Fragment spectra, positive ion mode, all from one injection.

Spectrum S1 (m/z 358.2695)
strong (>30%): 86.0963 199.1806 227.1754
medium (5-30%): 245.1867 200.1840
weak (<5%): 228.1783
C18H36N3O4+; most likely C18H35N3O4 as [M+H]+. No structure assigned. Elutes at 6.0 min.
Assigned peaks: 86.0963 C5H12N+; 199.1806 C11H23N2O+; 227.1754 C12H23N2O2+; 245.1867 C12H25N2O3+
Structure candidates for C18H35N3O4 [M+H]+, most likely first: Leu-leu-leu, CC(C)CC(N)C(=O)NC(CC(C)C)C(=O)NC(CC(C)C)C(=O)O, p=15%; Ile-Ile-Ile, CCC(C)C(N)C(=O)NC(C(=O)NC(C(=O)O)C(C)CC)C(C)CC, p=4%; other, p=81%

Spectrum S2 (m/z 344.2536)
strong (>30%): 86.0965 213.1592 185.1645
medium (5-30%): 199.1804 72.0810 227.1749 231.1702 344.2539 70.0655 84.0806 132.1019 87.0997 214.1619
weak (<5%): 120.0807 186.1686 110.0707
[M+H]+ of C17H33N3O4; a weak lead is Val-Leu-Ile, CCC(C)C(NC(=O)C(CC(C)C)NC(=O)C(N)C(C)C)C(=O)O or something close to it. Elutes at 5.5 min.
Assigned peaks: 70.0655 C4H8N+; 72.0810 C4H10N+; 84.0806 C5H10N+; 86.0965 C5H12N+; 110.0707 C5H8N3+; 120.0807 C8H10N+; 132.1019 C6H14NO2+; 185.1645 C10H21N2O+; 199.1804 C11H23N2O+; 213.1592 C11H21N2O2+; 227.1749 C12H23N2O2+; 231.1702 C11H23N2O3+; 344.2539 precursor

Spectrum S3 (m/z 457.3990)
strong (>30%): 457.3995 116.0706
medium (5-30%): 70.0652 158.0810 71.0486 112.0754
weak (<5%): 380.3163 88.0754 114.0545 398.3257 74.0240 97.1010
Ranked ion formulas (unconfirmed): C26H53N2O4+ (score 0.77, explains 100%). The first would be C26H52N2O4 as [M+H]+. Assuming C26H53N2O4+: peaks explained: 398.3257 C23H44NO4+, 380.3163 C23H42NO3+, 158.0810 C7H12NO3+, 116.0706 C5H10NO2+, 114.0545 C5H8NO2+, 112.0754 C6H10NO+, 97.1010 C7H13+, 88.0754 C4H10NO+, 74.0240 C2H4NO2+, 71.0486 C4H7O+, 70.0652 C4H8N+. Elutes at 12.8 min.

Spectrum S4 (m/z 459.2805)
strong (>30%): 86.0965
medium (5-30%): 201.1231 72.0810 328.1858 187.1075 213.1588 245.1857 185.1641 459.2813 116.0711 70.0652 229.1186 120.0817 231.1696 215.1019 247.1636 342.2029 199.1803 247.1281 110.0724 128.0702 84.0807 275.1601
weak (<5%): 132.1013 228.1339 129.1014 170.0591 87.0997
[M+H]+ of C21H38N4O7; a weak lead is CCC(C)C(N)C(=O)NC(CC(C)C)C(=O)NC(CC(=O)O)C(=O)NC(C(=O)O)C(C)C or something close to it. Elutes at 6.0 min.
Assigned peaks: 70.0652 C4H8N+; 72.0810 C4H10N+; 84.0807 C5H10N+; 86.0965 C5H12N+; 116.0711 C5H10NO2+; 128.0702 C6H10NO2+; 129.1014 C6H13N2O+; 132.1013 C6H14NO2+; 170.0591 C11H8NO+; 185.1641 C10H21N2O+; 187.1075 C8H15N2O3+; 199.1803 C11H23N2O+; 201.1231 C9H17N2O3+; 213.1588 C11H21N2O2+; 215.1019 C9H15N2O4+; 228.1339 C10H18N3O3+; 229.1186 C10H17N2O4+; 231.1696 C11H23N2O3+; 245.1857 C12H25N2O3+; 247.1281 C10H19N2O5+; 275.1601 C12H23N2O5+; 328.1858 C15H26N3O5+; 342.2029 C16H28N3O5+; 459.2813 precursor

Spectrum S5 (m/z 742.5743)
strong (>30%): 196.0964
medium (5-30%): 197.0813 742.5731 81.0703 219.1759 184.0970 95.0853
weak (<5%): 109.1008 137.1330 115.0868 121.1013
Fragments with one fitting formula: 95.0853 C7H11+, 81.0703 C6H9+. Elutes at 22.3 min.

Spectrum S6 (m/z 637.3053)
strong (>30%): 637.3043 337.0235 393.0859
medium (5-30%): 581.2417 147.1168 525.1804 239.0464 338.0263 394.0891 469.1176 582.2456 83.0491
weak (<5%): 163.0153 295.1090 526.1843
Ion formula probably C33H51O8P2+. Elutes at 16.7 min.
Assigned peaks: 83.0491 C5H7O+; 147.1168 C11H15+; 163.0153 C5H8O4P+; 239.0464 C11H12O4P+; 295.1090 C15H20O4P+; 337.0235 C11H15O8P2+; 393.0859 C15H23O8P2+; 469.1176 C21H27O8P2+; 525.1804 C25H35O8P2+; 581.2417 C29H43O8P2+; 637.3043 precursor
Structure candidates for C33H50O8P2 [M+H]+, most likely first: CC(C)(C)c1ccc(OP2(=O)OCC3(CO2)COP(=O)(Oc2ccc(C(C)(C)C)cc2C(C)(C)C)OC3)c(C(C)(C)C)c1, p=47%; other, p=53%

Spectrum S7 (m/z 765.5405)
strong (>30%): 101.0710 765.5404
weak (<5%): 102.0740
Ion formula probably C49H74NaO5+. Another ion of the same compound would help confirm this. Some main peaks are unassigned, so the spectrum may be mixed. Elutes at 23.2 min.

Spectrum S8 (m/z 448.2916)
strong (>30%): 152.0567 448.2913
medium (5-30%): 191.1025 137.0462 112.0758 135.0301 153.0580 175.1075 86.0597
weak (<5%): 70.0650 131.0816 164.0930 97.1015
C23H38N5O4+; most likely C23H37N5O4 as [M+H]+. No structure assigned. Elutes at 10.9 min.
Assigned peaks: 70.0650 C4H8N+; 86.0597 C4H8NO+; 97.1015 C7H13+; 112.0758 C6H10NO+; 131.0816 C5H11N2O2+; 135.0301 C5H3N4O+; 137.0462 C5H5N4O+; 152.0567 C5H6N5O+; 164.0930 C7H10N5+; 175.1075 C7H15N2O3+; 191.1025 C7H15N2O4+; 448.2913 precursor
Structure candidates for C23H37N5O4 [M+H]+, most likely first: O=C(O)CCCCCCCCCCCCCCCCC(=O)Nc1nc2[nH]cnc2c(=O)[nH]1 (in silico), p=20%; other, p=80%

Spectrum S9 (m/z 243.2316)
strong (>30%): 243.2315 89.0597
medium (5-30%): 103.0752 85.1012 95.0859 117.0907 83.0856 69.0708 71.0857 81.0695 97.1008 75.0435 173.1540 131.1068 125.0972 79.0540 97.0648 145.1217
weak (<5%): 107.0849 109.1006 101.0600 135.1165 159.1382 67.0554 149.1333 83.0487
Tentatively the lipid FA 15:0 (C15H30O2, [M+H]+). Elutes at 16.0 min.
Assigned peaks: 69.0708 C5H9+; 71.0857 C5H11+; 75.0435 C3H7O2+; 79.0540 C6H7+; 81.0695 C6H9+; 83.0487 C5H7O+; 83.0856 C6H11+; 85.1012 C6H13+; 95.0859 C7H11+; 97.0648 C6H9O+; 97.1008 C7H13+; 101.0600 C5H9O2+; 103.0752 C5H11O2+; 107.0849 C8H11+; 109.1006 C8H13+; 117.0907 C6H13O2+; 131.1068 C7H15O2+; 145.1217 C8H17O2+; 159.1382 C9H19O2+; 173.1540 C10H21O2+; 243.2315 precursor

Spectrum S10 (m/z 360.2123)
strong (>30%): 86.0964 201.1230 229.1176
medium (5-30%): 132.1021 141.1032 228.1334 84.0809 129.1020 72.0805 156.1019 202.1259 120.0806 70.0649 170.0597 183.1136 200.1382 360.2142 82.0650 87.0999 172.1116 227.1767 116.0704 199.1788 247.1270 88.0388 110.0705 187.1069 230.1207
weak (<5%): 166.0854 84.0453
[M+H]+ of C16H29N3O6; a weak lead is Leu-Asp-Ile, CCC(C)C(NC(=O)C(CC(=O)O)NC(=O)C(N)CC(C)C)C(=O)O or something close to it. Elutes at 5.4 min.
Assigned peaks: 70.0649 C4H8N+; 72.0805 C4H10N+; 82.0650 C5H8N+; 84.0453 C4H6NO+; 84.0809 C5H10N+; 86.0964 C5H12N+; 88.0388 C3H6NO2+; 110.0705 C5H8N3+; 116.0704 C5H10NO2+; 120.0806 C8H10N+; 129.1020 C6H13N2O+; 132.1021 C6H14NO2+; 156.1019 C8H14NO2+; 166.0854 C9H12NO2+; 170.0597 C11H8NO+; 172.1116 C12H14N+; 183.1136 C9H15N2O2+; 187.1069 C8H15N2O3+; 200.1382 C9H18N3O2+; 201.1230 C9H17N2O3+; 228.1334 C10H18N3O3+; 229.1176 C10H17N2O4+; 360.2142 precursor
Structure candidates for C16H29N3O6 [M+H]+, most likely first: Ile-Asp-Ile, CCC(C)C(N)C(=O)NC(CC(=O)O)C(=O)NC(C(=O)O)C(C)CC, p=11%; Leu-Asp-Leu, CC(C)CC(N)C(=O)NC(CC(=O)O)C(=O)NC(CC(C)C)C(=O)O, p=8%; Leu-Asp-Ile, CCC(C)C(NC(=O)C(CC(=O)O)NC(=O)C(N)CC(C)C)C(=O)O, p=7%; Ile-Asp-Leu, CCC(C)C(N)C(=O)NC(CC(=O)O)C(=O)NC(CC(C)C)C(=O)O, p=6%; other, p=68%

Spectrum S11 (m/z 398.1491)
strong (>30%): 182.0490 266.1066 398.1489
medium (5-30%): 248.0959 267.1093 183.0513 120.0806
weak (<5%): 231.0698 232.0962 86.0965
[M+H]+ of C16H23N5O5S; best candidate, uncertain: 2-Methylthioribosyl-trans-zeatin, CSc1nc(NCC=C(C)CO)c2ncn(C3OC(CO)C(O)C3O)c2n1. Elutes at 6.4 min.
Assigned peaks: 86.0965 C5H12N+; 120.0806 C8H10N+; 182.0490 C6H8N5S+; 231.0698 C11H11N4S+; 232.0962 C13H14NO3+; 266.1066 C11H16N5OS+; 398.1489 precursor
Structure candidates for C16H23N5O5S [M+H]+, most likely first: 2-Methylthioribosyl-trans-zeatin, CSc1nc(NCC=C(C)CO)c2ncn(C3OC(CO)C(O)C3O)c2n1, p=68%; other, p=32%

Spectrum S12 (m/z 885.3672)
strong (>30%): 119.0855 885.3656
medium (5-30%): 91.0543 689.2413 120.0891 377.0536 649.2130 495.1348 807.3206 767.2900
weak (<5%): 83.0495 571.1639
Fragments with one fitting formula: 119.0855 C9H11+, 91.0543 C7H7+. Elutes at 18.8 min.

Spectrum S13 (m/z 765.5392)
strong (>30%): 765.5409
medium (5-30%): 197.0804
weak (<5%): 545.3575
Ion formula probably C49H74NaO5+. Another ion of the same compound would help confirm this. Elutes at 22.9 min.
Assigned peaks: 197.0804 C10H13O4+; 545.3575 C34H50NaO4+; 765.5409 precursor

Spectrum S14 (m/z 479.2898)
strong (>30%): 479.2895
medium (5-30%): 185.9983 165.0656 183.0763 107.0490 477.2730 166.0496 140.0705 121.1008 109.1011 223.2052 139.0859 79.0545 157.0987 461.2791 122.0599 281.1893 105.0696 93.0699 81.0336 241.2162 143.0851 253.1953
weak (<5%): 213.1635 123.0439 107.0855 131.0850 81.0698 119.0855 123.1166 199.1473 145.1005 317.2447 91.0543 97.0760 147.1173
C29H39N2O4+; most likely C29H38N2O4 as [M+H]+. No structure assigned. Elutes at 14.9 min.
Assigned peaks: 79.0545 C6H7+; 81.0336 C5H5O+; 81.0698 C6H9+; 91.0543 C7H7+; 93.0699 C7H9+; 97.0760 C5H9N2+; 105.0696 C8H9+; 107.0490 C7H7O+; 107.0855 C8H11+; 109.1011 C8H13+; 119.0855 C9H11+; 121.1008 C9H13+; 122.0599 C7H8NO+; 123.0439 C7H7O2+; 123.1166 C9H15+; 131.0850 C10H11+; 139.0859 C7H11N2O+; 140.0705 C7H10NO2+; 143.0851 C11H11+; 145.1005 C11H13+; 147.1173 C11H15+; 165.0656 C8H9N2O2+; 166.0496 C8H8NO3+; 183.0763 C8H11N2O3+; 199.1473 C15H19+; 213.1635 C16H21+; 223.2052 C15H27O+; 241.2162 C15H29O2+; 253.1953 C19H25+; 281.1893 C20H25O+; 461.2791 C29H37N2O3+; 479.2895 precursor
Structure candidates for C29H38N2O4 [M+H]+, most likely first: Ikarugamycin, CCC1C(C)CC2C1C=CC1C3CC=CC(=O)NCCCC4NC(=O)C(=C(O)C=CC3CC12)C4=O, p=36%; pactamide C, CCC1CC2CC3C=CC=CC(=O)NCCCC4NC(=O)C(=C4O)C(=O)C=CC=CCC3C2C1C, p=11%; other, p=53%

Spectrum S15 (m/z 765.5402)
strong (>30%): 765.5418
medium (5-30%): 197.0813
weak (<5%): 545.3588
Ion formula probably C49H74NaO5+. Another ion of the same compound would help confirm this. Elutes at 22.9 min.
Assigned peaks: 197.0813 C10H13O4+; 545.3588 C34H50NaO4+; 765.5418 precursor

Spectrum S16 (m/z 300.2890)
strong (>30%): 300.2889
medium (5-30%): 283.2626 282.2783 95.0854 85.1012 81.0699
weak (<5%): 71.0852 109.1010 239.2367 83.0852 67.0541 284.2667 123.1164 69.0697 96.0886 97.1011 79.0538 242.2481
Likely Palmitoylethanolamide, CCCCCCCCCCCCCCCC(=O)NCCO or a close isomer (C18H37NO2, [M+H]+). Elutes at 14.6 min.
Assigned peaks: 67.0541 C5H7+; 69.0697 C5H9+; 71.0852 C5H11+; 79.0538 C6H7+; 81.0699 C6H9+; 83.0852 C6H11+; 85.1012 C6H13+; 95.0854 C7H11+; 97.1011 C7H13+; 109.1010 C8H13+; 123.1164 C9H15+; 239.2367 C16H31O+; 242.2481 C15H32NO+; 282.2783 C18H36NO+; 283.2626 C18H35O2+; 300.2889 precursor
Structure candidates for C18H37NO2 [M+H]+, most likely first: Palmitoylethanolamide, CCCCCCCCCCCCCCCC(=O)NCCO, p=74%; 2-aminoethyl hexadecanoate, CCCCCCCCCCCCCCCC(=O)OCCN, p=4%; other, p=22%

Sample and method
Species: Pseudoalteromonas
MS platform: impact II
Material: bacterial culture from coral isolate
Extract: dried (lyophilized) material
